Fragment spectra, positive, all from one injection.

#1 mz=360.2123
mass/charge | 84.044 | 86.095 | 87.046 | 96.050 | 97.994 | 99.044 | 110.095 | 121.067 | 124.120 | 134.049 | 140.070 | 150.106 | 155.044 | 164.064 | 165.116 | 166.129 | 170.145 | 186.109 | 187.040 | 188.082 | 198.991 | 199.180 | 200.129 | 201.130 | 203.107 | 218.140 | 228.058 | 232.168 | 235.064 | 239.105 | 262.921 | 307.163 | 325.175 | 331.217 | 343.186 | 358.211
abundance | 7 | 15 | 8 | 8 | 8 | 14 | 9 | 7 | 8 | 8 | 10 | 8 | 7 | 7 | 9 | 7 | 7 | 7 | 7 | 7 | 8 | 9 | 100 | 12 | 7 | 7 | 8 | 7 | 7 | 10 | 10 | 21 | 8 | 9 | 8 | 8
label | C4H6NO+ | C5H12N+ | - | - | - | C5H7O2+ | C7H12N+ | - | - | - | C7H10NO2+ | - | C6H7N2O3+ | - | - | - | - | - | C11H7O3+ loss of C5H23N3O3 | C10H10N3O+ loss of C6H20O5 | - | C11H23N2O+ loss of C5H7NO5 | C10H18NO3+ loss of C6H12N2O3 | - | C13H15O2+ loss of C3H15N3O4 | C10H20NO4+ loss of C6H10N2O2 | - | C15H22NO+ loss of CH8N2O5 | - | - | - | C16H23N2O4+ loss of 2 H2O + NH3 | C16H25N2O5+ loss of H2O + NH3 | - | C16H27N2O6+ loss of NH3 | -
Best ion formula, uncertain: C16H30N3O6+. The call may need more than this one scan. RT = 82 s

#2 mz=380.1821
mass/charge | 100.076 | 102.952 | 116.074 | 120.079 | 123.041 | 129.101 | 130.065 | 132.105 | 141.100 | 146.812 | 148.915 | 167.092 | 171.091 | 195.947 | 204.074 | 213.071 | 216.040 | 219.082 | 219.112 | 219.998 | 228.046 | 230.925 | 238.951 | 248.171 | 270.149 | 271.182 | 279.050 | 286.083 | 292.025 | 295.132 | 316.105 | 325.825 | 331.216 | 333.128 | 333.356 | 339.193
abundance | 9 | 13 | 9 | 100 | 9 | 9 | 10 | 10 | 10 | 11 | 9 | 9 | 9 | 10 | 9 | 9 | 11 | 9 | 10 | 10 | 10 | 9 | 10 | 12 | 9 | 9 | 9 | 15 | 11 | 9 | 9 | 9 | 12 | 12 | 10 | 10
label | C5H10NO+ | - | - | C8H10N+ | - | C6H13N2O+ | C9H8N+ | - | - | - | - | C6H15O5+ | C11H11N2+ | - | - | - | - | C16H11O+ loss of C2H15N3O5 | C12H15N2O2+ loss of C6H11NO4 | - | - | - | - | - | C17H20NO2+ loss of CH6N2O4 | C17H23N2O+ loss of CH3NO5 | - | - | - | - | - | - | - | - | - | -
Best ion formula, uncertain: C18H26N3O6+. RT = 79 s

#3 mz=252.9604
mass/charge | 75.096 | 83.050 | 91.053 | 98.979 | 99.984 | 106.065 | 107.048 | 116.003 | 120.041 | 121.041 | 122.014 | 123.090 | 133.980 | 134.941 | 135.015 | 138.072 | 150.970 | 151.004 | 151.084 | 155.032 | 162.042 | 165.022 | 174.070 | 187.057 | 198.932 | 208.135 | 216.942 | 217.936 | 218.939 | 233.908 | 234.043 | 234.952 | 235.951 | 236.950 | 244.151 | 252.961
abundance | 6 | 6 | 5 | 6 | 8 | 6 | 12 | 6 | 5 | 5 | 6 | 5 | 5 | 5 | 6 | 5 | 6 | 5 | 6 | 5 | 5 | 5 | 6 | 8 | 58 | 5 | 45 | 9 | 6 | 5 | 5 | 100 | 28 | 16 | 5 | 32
Reads as inorganic or metal-containing ion. This scan alone may not settle the call. RT = 111 s

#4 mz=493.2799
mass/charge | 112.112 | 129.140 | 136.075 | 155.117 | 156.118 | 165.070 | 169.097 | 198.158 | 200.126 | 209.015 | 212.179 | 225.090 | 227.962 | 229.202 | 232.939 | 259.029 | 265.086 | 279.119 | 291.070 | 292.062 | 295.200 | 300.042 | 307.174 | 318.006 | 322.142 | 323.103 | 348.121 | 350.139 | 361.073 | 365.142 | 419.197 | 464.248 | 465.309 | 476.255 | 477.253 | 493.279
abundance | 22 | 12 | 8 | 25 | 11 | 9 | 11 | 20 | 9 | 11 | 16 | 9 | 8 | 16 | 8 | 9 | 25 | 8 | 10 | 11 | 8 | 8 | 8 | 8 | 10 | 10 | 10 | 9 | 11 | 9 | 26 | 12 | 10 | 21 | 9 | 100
label | C7H14N+ | - | C8H10NO+ | C8H15N2O+ | - | C13H9+ | C8H13N2O2+ | - | - | - | - | C15H13O2+ | - | C11H25N4O+ | - | - | C17H13O3+ | - | - | C17H10NO4+ | C16H27N2O3+ loss of C12H10N2O | - | - | - | C20H20NO3+ loss of C8H17N3O | C18H15N2O4+ loss of C10H22N2 | C21H18NO4+ loss of C7H19N3 | C21H20NO4+ loss of C7H17N3 | - | - | C25H27N2O4+ loss of C3H10N2 | - | - | C28H34N3O4+ loss of NH3 | C27H33N4O4+ loss of CH4 | C28H37N4O4+ precursor
Best ion formula, uncertain: C28H37N4O4+. The call may need more than this one scan. RT = 86 s.
Possible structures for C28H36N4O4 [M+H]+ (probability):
0.26 O=C1C2c3cc(ccc3OC2c2ccc(O)cc2)C2CC(O)=NCCCN1CCCCNCCCN2
0.06 O=C1CC2NCCCNCCCCN(CCCN1)C(=O)C=Cc1ccc(O)c(c1)Oc1ccc2cc1
0.04 O=C1CC2NCCCNCCCCN(CCCN1)C(=O)C1c3c(cccc32)OC1c1ccc(O)cc1
0.64 something else

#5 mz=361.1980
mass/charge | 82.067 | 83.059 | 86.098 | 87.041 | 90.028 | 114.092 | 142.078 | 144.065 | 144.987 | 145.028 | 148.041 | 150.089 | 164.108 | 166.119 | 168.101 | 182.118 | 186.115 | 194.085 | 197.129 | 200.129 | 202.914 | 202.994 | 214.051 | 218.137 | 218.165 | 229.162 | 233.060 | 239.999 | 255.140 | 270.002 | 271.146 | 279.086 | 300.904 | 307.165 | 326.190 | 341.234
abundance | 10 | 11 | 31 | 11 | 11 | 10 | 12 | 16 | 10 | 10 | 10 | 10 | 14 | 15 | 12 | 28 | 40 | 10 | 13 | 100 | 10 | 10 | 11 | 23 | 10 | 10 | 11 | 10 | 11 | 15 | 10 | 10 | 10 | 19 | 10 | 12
label | - | - | - | - | - | C6H12NO+ | - | C6H10NO3+ | C3HN2O5+ | C9H5O2+ | C8H6NO2+ | - | C10H14NO+ loss of C6H15NO6 | - | C9H14NO2+ loss of C7H15NO5 | C10H16NO2+ loss of C6H13NO5 | - | - | C10H17N2O2+ loss of C6H12O5 | C10H18NO3+ loss of C6H11NO4 | - | - | - | C10H20NO4+ loss of C6H9NO3 | - | - | - | - | - | - | - | - | - | C16H23N2O4+ loss of 3 H2O | - | -
The ion is C16H29N2O7+. This scan alone may not settle the call. RT = 77 s

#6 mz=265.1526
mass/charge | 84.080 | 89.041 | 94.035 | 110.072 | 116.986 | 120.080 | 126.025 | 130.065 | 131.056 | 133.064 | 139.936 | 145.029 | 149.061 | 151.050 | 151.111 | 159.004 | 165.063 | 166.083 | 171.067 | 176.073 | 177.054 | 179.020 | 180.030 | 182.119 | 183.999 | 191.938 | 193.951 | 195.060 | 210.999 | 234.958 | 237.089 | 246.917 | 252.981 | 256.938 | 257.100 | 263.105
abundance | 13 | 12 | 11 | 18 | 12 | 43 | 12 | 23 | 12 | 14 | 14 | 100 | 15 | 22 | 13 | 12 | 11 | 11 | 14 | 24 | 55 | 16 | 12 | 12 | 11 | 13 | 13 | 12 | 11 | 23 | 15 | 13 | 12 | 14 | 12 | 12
Best ion formula, uncertain: C14H21N2O3+. This scan alone may not settle the call. Much of the strong signal is not assigned to this ion. RT = 114 s

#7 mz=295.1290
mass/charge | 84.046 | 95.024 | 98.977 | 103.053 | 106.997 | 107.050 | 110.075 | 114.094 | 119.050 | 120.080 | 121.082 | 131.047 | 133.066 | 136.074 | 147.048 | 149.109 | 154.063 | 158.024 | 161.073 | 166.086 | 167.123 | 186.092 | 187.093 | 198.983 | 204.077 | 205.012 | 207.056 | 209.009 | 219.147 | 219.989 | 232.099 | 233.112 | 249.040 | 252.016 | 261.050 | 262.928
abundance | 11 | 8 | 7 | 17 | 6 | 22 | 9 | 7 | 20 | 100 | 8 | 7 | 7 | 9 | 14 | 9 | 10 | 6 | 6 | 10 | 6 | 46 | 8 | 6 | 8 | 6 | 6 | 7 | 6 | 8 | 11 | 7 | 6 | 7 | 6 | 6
label | - | C4H3N2O+ | - | C8H7+ loss of C6H12N2O5 | C2H3O5+ loss of C12H16N2 | C7H7O+ loss of C7H12N2O4 | - | - | C8H7O+ loss of C6H12N2O4 | C8H10N+ phenylalanine immonium | - | - | C9H9O+ loss of C5H10N2O4 | C8H10NO+ loss of C6H9NO4 | - | C9H13N2+ loss of C5H6O5 | - | - | - | C9H12NO2+ (piece *NC(Cc1ccccc1)C(=O)O) | - | C12H12NO+ loss of C2H7NO4 | - | - | - | - | C13H7N2O+ loss of CH12O4 | - | - | - | - | - | - | - | - | -
Likely Glutamylphenylalanine, NC(CCC(=O)NC(Cc1ccccc1)C(=O)O)C(=O)O (C14H18N2O5, [M+H]+). RT = 86 s.
Possible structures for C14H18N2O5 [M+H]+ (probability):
0.80 Glutamylphenylalanine, NC(CCC(=O)NC(Cc1ccccc1)C(=O)O)C(=O)O
0.15 NC(=O)CCC(NC(Cc1ccccc1)C(=O)O)C(=O)O
0.05 something else

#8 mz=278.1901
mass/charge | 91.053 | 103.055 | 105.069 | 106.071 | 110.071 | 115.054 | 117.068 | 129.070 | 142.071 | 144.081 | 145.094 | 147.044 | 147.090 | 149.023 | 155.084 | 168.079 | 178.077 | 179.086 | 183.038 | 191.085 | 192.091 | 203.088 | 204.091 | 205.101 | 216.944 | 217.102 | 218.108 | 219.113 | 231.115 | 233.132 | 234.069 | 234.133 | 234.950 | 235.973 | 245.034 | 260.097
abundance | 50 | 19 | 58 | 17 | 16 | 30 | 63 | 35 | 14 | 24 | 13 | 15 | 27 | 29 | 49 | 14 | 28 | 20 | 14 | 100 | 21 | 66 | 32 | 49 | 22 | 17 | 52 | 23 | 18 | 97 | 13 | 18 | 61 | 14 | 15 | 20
The ion is C20H24N+. Much of the strong signal is not assigned to this ion. RT = 83 s

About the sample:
Species: Mus musculus
Acquired on: maXis
Method: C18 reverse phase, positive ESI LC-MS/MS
Treatment stage: Pre-treatment
Treatment: pHMO in drinking water
Time: d1 before treatment
Material: feces
